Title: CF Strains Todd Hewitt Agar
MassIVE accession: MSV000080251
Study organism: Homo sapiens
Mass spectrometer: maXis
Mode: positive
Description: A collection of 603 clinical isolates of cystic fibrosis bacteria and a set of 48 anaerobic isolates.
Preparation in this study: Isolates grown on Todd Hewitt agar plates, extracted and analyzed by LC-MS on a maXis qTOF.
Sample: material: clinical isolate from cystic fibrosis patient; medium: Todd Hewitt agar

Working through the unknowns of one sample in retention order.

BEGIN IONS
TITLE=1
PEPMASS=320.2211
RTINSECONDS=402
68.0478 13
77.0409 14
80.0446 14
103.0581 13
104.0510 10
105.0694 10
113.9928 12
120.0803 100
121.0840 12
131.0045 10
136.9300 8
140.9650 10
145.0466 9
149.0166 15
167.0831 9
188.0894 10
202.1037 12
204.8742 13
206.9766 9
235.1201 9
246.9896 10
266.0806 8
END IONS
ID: Likely formula C19H29NO3 ([M+H]+, ion C19H30NO3+).

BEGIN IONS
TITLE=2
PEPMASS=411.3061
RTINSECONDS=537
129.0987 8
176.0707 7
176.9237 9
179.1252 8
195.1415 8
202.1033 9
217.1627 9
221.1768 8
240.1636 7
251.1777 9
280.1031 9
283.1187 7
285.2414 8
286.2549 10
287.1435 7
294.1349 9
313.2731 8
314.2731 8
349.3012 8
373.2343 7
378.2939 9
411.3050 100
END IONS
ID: Best ion formula, uncertain: C22H44NaO5+. Another ion of the same compound would help confirm this.

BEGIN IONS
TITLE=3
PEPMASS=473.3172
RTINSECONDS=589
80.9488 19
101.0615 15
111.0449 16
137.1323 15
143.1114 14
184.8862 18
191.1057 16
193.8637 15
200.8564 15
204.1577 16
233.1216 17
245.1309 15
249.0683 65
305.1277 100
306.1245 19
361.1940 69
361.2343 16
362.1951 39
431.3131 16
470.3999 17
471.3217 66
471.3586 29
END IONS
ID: Low-mass fragments fit 137.1323 C10H17+, 111.0449 C6H7O2+.

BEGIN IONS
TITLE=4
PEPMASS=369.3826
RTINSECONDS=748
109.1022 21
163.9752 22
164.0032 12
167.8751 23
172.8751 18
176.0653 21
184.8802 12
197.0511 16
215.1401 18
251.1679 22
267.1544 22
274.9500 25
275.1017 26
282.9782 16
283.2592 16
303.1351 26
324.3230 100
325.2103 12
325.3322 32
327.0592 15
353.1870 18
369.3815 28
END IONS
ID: Best ion formula, uncertain: C23H49N2O+.
